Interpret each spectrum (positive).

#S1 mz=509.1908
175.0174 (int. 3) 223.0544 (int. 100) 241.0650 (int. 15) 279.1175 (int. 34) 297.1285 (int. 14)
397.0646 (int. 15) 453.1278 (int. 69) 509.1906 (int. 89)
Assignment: Likely metal adduct ion. Confidence 0.66. tR 2916 s.

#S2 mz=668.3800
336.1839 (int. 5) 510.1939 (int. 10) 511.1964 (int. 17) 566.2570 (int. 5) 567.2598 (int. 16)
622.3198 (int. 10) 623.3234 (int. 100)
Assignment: Precursor loses C2H7N to 623.3234. Candidate ion formulas, none certain: C36H55NNaO9+ (94% of fragment height). tR 2919 s.

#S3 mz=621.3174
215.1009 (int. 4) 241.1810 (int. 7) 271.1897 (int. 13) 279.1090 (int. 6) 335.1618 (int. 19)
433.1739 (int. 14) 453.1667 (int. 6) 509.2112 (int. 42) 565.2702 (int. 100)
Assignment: The ion is C33H51O7P2+. This scan alone may not settle the call. Some main peaks are unassigned, so the spectrum may be mixed. tR 2924 s.

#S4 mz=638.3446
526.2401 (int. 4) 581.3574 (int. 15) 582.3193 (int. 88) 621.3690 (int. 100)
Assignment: Tentative composition C33H54NO7P2+. Another ion of the same compound would help confirm this. tR 2924 s.

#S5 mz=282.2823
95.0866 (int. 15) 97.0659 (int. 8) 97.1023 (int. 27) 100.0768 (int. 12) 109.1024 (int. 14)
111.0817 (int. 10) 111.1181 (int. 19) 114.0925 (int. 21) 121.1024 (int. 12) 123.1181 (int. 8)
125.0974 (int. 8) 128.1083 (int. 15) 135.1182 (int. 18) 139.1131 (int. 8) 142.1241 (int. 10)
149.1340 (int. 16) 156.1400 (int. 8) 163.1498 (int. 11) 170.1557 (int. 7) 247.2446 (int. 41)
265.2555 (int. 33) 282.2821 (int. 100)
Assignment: A weak lead: FA 18:1 amide, C18H35NO, [M+H]+. Confidence 0.53. tR 2924 s.
Annotated peaks: 95.0866: C7H11+ (C11H25NO lost); 97.0659: C6H9O+ (C12H27N lost); 97.1023: C7H13+ (C11H23NO lost); 100.0768: C5H10NO+ (C13H26 lost); 109.1024: C8H13+ (C10H23NO lost); 111.0817: C7H11O+ (C11H25N lost); 111.1181: C8H15+ (C10H21NO lost); 114.0925: C6H12NO+ (C12H24 lost); 121.1024: C9H13+ (C9H23NO lost); 123.1181: C9H15+ (C9H21NO lost); 125.0974: C8H13O+ (C10H23N lost); 128.1083: C7H14NO+ (C11H22 lost); 135.1182: C10H15+ (C8H21NO lost); 139.1131: C9H15O+ (C9H21N lost); 142.1241: C8H16NO+ (C10H20 lost); 149.1340: C11H17+ (C7H19NO lost); 156.1400: C9H18NO+ (C9H18 lost); 170.1557: C10H20NO+ (C8H16 lost); 247.2446: C18H31+ (H2O + NH3 lost); 265.2555: C18H33O+ (NH3 lost); 282.2821: precursor

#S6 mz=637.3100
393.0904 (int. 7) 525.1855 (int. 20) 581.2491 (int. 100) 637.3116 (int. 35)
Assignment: Precursor loses C4H8 to 581.2491. Candidate ion formulas, none certain: C29H49O15+ (100% of fragment height). tR 2925 s.

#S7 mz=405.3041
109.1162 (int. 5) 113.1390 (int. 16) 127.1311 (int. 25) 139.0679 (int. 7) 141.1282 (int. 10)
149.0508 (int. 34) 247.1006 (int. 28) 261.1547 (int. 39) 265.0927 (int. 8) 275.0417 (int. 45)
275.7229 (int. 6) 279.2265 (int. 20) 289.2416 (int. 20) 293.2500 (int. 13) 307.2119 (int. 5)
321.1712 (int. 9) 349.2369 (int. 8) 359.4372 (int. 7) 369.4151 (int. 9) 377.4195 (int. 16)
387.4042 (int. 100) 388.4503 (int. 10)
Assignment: Tentative composition C25H41O4+. This scan alone may not settle the call. Some main peaks are unassigned, so the spectrum may be mixed. tR 2940 s.

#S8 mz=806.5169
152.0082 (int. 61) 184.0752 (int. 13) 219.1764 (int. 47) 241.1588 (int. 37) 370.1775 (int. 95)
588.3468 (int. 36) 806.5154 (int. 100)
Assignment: [M+Na]+ of C48H69N3O6; a weak lead is CC(C)Cc1cc(Cn2c(=O)n(Cc3cc(CC(C)C)c(O)c(C(C)(C)C)c3)c(=O)n(Cc3cc(CC(C)C)c(O)c(C(C)(C)C)c3)c2=O)cc(C(C)(C)C)c1O or something close to it. Confidence 0.51. tR 2950 s.
Ranked candidates for C48H69N3O6 [M+Na]+: Irganox 3114, CC(C)(C)c1cc(Cn2c(=O)n(Cc3cc(C(C)(C)C)c(O)c(C(C)(C)C)c3)c(=O)n(Cc3cc(C(C)(C)C)c(O)c(C(C)(C)C)c3)c2=O)cc(C(C)(C)C)c1O, p=0.30; CC(C)Cc1cc(Cn2c(=O)n(Cc3cc(CC(C)C)c(O)c(C(C)(C)C)c3)c(=O)n(Cc3cc(CC(C)C)c(O)c(C(C)(C)C)c3)c2=O)cc(C(C)(C)C)c1O, p=0.03; something else, p=0.67
Annotated peaks: 152.0082: C3H3N3NaO3+; 806.5154: precursor

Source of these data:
Organism or sample type: Mus musculus
Mass spectrometer: LTQ Orbitrap Velos
Preparation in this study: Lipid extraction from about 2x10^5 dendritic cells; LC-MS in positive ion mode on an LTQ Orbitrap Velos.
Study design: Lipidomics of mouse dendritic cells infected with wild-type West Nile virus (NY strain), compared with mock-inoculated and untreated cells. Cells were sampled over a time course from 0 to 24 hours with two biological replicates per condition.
Material: dendritic cells
Treatment: untreated
Time: 0 h
Method: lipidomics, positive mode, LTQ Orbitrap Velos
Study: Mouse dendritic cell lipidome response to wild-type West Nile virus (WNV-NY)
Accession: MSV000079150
